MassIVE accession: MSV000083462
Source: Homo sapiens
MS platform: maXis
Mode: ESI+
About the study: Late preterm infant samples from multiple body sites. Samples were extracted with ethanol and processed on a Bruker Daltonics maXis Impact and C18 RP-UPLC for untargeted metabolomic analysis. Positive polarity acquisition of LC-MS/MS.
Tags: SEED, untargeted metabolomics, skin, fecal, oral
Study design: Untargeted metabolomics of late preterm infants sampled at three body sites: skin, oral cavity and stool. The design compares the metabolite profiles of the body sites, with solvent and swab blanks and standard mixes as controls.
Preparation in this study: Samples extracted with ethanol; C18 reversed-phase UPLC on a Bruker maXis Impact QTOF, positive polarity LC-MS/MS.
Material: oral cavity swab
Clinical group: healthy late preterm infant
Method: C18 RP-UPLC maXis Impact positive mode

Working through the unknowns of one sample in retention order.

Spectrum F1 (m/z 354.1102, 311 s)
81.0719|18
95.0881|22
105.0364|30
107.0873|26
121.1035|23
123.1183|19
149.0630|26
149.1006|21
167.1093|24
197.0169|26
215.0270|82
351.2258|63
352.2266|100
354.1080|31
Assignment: Small ions: 123.1183 C9H15+, 107.0873 C8H11+, 81.0719 C6H9+.

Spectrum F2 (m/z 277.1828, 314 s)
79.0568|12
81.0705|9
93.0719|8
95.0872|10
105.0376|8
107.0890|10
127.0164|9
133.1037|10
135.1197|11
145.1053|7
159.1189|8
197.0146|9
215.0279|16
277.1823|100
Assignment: Ion formula C17H25O3+; adduct and structure open. This scan alone may not settle the call.

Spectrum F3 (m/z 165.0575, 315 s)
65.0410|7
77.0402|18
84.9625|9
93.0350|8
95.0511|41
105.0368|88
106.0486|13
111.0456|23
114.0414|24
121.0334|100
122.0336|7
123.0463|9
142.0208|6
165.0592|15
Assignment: Neutral losses: C2H4O2 to 105.0368. Small ions: 95.0511 C6H7O+. Candidate ion formulas, none certain: C6H13O3S+ (56% of fragment height).

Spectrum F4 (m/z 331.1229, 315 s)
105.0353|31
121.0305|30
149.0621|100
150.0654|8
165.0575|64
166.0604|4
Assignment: Candidate ion formulas, none certain: C16H19N4O2S+ (97% of fragment height).

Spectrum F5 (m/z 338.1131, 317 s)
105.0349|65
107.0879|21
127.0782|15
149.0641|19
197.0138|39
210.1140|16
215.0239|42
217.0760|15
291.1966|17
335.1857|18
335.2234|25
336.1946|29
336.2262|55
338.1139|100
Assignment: Unassigned.

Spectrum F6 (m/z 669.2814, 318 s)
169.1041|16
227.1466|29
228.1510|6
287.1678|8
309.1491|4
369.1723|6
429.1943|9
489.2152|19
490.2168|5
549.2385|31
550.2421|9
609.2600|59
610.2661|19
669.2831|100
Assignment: Neutral losses: C2H4O2 to 609.2600, C6H12O6 to 489.2152.

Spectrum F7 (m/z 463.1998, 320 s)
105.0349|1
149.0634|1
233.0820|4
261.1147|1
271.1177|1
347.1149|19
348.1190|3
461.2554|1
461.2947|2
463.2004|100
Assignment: Ion formula probably C22H32NaO9+. This scan alone may not settle the call.
Peaks:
- 105.0349 C7H5O+
- 233.0820 C13H13O4+
- 261.1147 C15H17O4+
- 347.1149 C16H20NaO7+ (loss of C6H12O2)

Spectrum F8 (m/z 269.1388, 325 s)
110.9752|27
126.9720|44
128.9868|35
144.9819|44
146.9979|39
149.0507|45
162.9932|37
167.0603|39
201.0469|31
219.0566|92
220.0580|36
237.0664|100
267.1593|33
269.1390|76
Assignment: Probably not a sample metabolite as such: calcium adduct ion, CaC8H25N2O5+.

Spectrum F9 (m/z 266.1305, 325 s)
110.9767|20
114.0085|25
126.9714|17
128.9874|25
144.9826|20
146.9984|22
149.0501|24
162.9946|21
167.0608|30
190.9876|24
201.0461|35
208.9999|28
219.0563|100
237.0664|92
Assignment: Not annotated.

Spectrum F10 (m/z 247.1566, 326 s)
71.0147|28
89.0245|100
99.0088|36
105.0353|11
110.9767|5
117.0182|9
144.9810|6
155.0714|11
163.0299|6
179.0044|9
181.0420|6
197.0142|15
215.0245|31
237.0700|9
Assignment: Likely formula C12H22O5 ([M+H]+, ion C12H23O5+). This scan alone may not settle the call.
Peaks:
- 71.0147 C3H3O2+ (loss of C9H20O3)
- 89.0245 C3H5O3+ (loss of C9H18O2)
- 99.0088 C4H3O3+ (loss of C8H20O2)
- 105.0353 C7H5O+ (loss of C5H18O4)
- 117.0182 C4H5O4+ (loss of C8H18O)
Chance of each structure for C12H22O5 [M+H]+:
- dibutyl (s)-malate, CCCCOC(=O)CC(O)C(=O)OCCCC (10%)
- something else (90%)

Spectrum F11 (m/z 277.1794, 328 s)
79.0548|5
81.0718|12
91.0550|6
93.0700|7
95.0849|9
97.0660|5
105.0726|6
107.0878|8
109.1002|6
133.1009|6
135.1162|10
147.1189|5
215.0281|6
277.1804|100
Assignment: Ion formula probably C17H25O3+.
Peaks:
- 79.0548 C6H7+ (loss of C11H18O3)
- 81.0718 C6H9+ (loss of C11H16O3)
- 91.0550 C7H7+ (loss of C10H18O3)
- 93.0700 C7H9+ (loss of C10H16O3)
- 95.0849 C7H11+ (loss of C10H14O3)
- 97.0660 C6H9O+ (loss of C11H16O2)
- 109.1002 C8H13+ (loss of C9H12O3)
- 133.1009 C10H13+ (loss of C7H12O3)
- 135.1162 C10H15+ (loss of C7H10O3)
- 147.1189 C11H15+ (loss of C6H10O3)
- 277.1804 C17H25O3+ precursor
Chance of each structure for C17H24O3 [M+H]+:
- C=C1OC(C)(CCC23CC4CC(CC(C4)C2)C3)OC1=O (17%)
- C=C1OC(C)(CCC2C3CC4CC(C3)CC2C4)OC1=O (6%)
- CC(=CCOCc1ccccc1)CCC(O)C1(C)CO1 (6%)
- C=C1OC(CC)(CC2C3CC4CC(C3)CC2C4)OC1=O (3%)
- something else (68%)

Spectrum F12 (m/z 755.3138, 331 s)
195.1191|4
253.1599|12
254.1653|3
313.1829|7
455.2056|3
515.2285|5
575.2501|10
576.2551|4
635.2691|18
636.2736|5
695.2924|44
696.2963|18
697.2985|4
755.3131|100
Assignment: Ion formula probably C34H52NaO17+.
Peaks:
- 195.1191 C15H15+
- 253.1599 C18H21O+
- 575.2501 C28H40NaO11+ (loss of C6H12O6)
- 755.3131 C34H52NaO17+ precursor

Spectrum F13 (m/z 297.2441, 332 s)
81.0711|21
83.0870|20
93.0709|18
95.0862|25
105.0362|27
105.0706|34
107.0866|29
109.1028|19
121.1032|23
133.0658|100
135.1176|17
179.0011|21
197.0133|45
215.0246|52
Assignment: Ion formula probably C18H33O3+.
Peaks:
- 81.0711 C6H9+
- 83.0870 C6H11+
- 93.0709 C7H9+
- 95.0862 C7H11+
- 105.0706 C8H9+ (loss of C10H24O3)
- 107.0866 C8H11+ (loss of C10H22O3)
- 109.1028 C8H13+ (loss of C10H20O3)
- 121.1032 C9H13+ (loss of C9H20O3)
- 133.0658 C9H9O+ (loss of C9H24O2)
- 135.1176 C10H15+ (loss of C8H18O3)

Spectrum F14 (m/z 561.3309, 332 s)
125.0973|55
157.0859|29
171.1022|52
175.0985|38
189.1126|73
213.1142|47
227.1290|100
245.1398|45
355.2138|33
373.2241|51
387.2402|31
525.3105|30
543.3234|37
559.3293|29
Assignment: Ion formula probably C28H49O11+.
Peaks:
- 125.0973 C8H13O+
- 157.0859 C8H13O3+
- 171.1022 C9H15O3+
- 175.0985 C8H15O4+
- 189.1126 C9H17O4+
- 213.1142 C11H17O4+
- 227.1290 C12H19O4+
- 245.1398 C12H21O5+
- 355.2138 C19H31O6+
- 373.2241 C19H33O7+ (loss of C9H16O4)
- 387.2402 C20H35O7+ (loss of C8H14O4)
- 525.3105 C28H45O9+ (loss of 2 H2O)
- 543.3234 C28H47O10+ (loss of H2O)

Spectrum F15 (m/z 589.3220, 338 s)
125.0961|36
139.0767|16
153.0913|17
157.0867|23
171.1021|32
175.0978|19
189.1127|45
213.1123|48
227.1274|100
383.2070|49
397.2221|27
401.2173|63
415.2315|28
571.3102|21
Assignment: Ion formula probably C29H49O12+.
Peaks:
- 125.0961 C8H13O+
- 139.0767 C8H11O2+
- 153.0913 C9H13O2+
- 157.0867 C8H13O3+
- 171.1021 C9H15O3+
- 175.0978 C8H15O4+
- 189.1127 C9H17O4+
- 213.1123 C11H17O4+
- 227.1274 C12H19O4+
- 383.2070 C20H31O7+
- 397.2221 C21H33O7+ (loss of C8H16O5)
- 401.2173 C20H33O8+ (loss of C9H16O4)
- 415.2315 C21H35O8+ (loss of C8H14O4)
- 571.3102 C29H47O11+ (loss of H2O)
